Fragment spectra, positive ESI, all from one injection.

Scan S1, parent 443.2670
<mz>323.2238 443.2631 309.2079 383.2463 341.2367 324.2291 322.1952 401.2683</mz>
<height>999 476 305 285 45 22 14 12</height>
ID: Tentative formulas, best first: C21H39N4O4S+ (score 0.13, explains 100%). Losses from the precursor: C2H4O2 to 383.2463. Retention 189 s.

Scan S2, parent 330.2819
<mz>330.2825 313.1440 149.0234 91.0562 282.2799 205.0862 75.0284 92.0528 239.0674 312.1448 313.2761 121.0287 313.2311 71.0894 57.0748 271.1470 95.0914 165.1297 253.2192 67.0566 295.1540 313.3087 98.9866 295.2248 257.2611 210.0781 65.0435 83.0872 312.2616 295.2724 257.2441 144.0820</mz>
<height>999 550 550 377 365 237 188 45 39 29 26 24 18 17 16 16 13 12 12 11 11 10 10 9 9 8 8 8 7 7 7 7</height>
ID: Likely formula C19H39NOS ([M+H]+, ion C19H40NOS+). Retention 191 s.

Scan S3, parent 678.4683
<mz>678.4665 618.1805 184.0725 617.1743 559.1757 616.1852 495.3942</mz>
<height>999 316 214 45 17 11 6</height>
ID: Tentative composition C35H69NO9P+. Retention 190 s.

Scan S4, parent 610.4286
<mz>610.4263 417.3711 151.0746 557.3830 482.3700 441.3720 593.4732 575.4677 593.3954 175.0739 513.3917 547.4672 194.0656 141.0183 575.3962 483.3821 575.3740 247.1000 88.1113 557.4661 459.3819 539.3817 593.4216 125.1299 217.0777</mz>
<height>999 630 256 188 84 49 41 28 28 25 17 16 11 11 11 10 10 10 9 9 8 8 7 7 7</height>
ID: Tentative formulas, best first: C34H60NO8+ (score 0.36, explains 79%). Retention 177 s.

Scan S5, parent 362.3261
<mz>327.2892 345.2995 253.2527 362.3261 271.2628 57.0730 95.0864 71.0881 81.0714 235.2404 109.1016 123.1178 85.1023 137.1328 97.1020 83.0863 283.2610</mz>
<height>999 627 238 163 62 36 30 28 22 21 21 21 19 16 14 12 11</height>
<ann>"C20H39O3+ (loss of H2O + NH3)" "C20H41O4+ (loss of NH3)" "C17H33O+" "C20H44NO4+ precursor" "C17H35O2+ (loss of C3H9NO2)" "" "" "" "" "" "" "" "" "" "" "" ""</ann>
ID: Probably MG 17:0, C20H40O4, as [M+NH4]+. Retention 186 s.

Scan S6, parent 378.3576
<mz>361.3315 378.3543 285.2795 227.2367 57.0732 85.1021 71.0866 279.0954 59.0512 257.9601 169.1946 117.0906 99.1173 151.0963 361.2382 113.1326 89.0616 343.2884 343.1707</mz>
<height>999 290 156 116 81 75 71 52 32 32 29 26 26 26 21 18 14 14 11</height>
<ann>"C21H45O4+ (loss of NH3)" "C21H48NO4+ precursor" "C18H37O2+ (loss of C3H11NO2)" "" "" "C6H13+" "" "" "" "" "" "" "" "" "" "" "" "" ""</ann>
ID: Likely formula C21H44O4 ([M+NH4]+, ion C21H48NO4+). Likely class: Organooxygen compounds. Retention 191 s.
Candidates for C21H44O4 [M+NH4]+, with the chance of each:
  1-[1-(1-dodecoxypropan-2-yloxy)propan-2-yloxy]propan-2-ol, CCCCCCCCCCCCOCC(C)OCC(C)OCC(C)O (21%)
  2-[2-(2-pentadecoxyethoxy)ethoxy]ethanol, CCCCCCCCCCCCCCCOCCOCCOCCO (9%)
  CCCCCCCCCCCCOCCCOCCCOCCCO (in silico) (5%)
  none of these (65%)

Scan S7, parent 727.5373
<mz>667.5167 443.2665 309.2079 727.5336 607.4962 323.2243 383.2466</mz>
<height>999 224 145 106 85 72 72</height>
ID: Tentative formulas, best first: C40H76N2O7P+ (score 0.28, explains 100%). Losses from the precursor: C2H4O2 to 667.5167. Retention 190 s.

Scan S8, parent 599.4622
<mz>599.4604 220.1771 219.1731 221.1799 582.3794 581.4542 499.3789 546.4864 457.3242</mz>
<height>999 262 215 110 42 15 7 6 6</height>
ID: Tentative composition C36H64NaO5+. This ion alone may not settle the call. Retention 189 s.

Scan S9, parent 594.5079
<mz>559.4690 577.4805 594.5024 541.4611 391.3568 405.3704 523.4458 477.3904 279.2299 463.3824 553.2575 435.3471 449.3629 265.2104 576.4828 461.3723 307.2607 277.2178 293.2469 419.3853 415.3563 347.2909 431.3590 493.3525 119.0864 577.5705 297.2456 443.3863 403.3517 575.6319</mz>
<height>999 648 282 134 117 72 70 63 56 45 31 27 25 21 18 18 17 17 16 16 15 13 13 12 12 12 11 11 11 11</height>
<ann>"C36H63O4+ (loss of H2O + NH3)" "C36H65O5+ (loss of NH3)" "C36H68NO5+ precursor" "C36H61O3+ (loss of 2 H2O + NH3)" "C26H47O2+" "C27H49O2+" "" "" "C18H31O2+" "" "" "" "" "" "" "" "" "" "" "" "" "" "" "" "" "" "" "" "" ""</ann>
ID: Likely formula C36H64O5 ([M+NH4]+, ion C36H68NO5+). Retention 182 s.

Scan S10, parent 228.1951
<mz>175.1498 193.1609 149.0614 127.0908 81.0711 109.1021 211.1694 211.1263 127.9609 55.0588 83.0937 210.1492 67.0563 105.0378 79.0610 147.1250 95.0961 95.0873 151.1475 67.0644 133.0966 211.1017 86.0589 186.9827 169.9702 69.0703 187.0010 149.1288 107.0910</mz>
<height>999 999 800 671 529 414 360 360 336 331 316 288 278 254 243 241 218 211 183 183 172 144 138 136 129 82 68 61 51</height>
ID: Losses from the precursor: NH3 to 211.1694. Low-mass fragments fit 151.1475 C11H19+, 109.1021 C8H13+, 69.0703 C5H9+. Retention 175 s.

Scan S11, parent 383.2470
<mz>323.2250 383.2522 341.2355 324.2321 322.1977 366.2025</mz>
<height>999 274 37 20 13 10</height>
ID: Tentative formulas, best first: C19H35N4O2S+ (score 0.12, explains 93%). Retention 186 s.

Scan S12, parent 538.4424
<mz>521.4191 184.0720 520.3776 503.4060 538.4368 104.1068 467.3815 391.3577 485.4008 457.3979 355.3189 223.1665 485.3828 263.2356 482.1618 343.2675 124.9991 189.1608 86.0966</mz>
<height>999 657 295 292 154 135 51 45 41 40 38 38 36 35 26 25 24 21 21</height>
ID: Losses from the precursor: NH3 to 521.4191, H2O + NH3 to 503.4060. Low-mass fragments fit 104.1068 C5H14NO+. Retention 175 s.

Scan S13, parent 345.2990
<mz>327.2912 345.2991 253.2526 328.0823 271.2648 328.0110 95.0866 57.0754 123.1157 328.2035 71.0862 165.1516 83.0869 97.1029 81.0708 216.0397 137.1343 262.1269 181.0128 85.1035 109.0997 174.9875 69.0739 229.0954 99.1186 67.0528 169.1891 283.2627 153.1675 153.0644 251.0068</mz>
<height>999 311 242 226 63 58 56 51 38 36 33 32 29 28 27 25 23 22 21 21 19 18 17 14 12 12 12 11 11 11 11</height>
<ann>"C20H39O3+ (loss of H2O)" "C20H41O4+ precursor" "C17H33O+ (loss of C3H8O3)" "" "" "" "" "" "" "" "" "" "" "" "" "" "" "" "" "" "" "" "" "" "" "" "" "" "" "" ""</ann>
ID: Likely formula C20H40O4 ([M+H]+, ion C20H41O4+). A better scan would help confirm this. Retention 186 s.

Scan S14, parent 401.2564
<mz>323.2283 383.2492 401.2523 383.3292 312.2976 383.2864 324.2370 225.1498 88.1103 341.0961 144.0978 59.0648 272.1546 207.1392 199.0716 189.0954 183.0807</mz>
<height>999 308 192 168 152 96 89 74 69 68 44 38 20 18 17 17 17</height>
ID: Tentative formulas, best first: C19H37N4O3S+ (score 0.09, explains 55%). Retention 189 s.

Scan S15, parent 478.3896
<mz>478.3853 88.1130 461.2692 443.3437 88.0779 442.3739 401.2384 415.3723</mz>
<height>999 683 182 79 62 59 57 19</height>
<ann>"C29H52NO4+ precursor" "C5H14N+" "" "" "" "" "" ""</ann>
ID: Tentative composition C29H52NO4+. A better scan would help confirm this. Retention 178 s.

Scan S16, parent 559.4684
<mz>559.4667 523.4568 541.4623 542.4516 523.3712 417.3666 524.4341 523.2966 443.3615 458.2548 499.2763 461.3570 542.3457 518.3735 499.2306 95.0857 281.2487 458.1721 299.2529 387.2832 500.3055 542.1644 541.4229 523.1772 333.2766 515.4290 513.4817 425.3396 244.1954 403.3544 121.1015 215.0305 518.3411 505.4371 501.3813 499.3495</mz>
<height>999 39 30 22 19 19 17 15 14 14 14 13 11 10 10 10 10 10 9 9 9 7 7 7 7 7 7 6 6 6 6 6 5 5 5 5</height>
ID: Losses from the precursor: H2O + NH3 to 524.4341, 3 H2O to 505.4371. Low-mass fragments fit 121.1015 C9H13+, 95.0857 C7H11+. Retention 185 s.

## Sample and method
Sample origin: Homo sapiens
Method: positive mode
Material: postmortem serum
Clinical group: Sudden Infant Death Syndrome
Study: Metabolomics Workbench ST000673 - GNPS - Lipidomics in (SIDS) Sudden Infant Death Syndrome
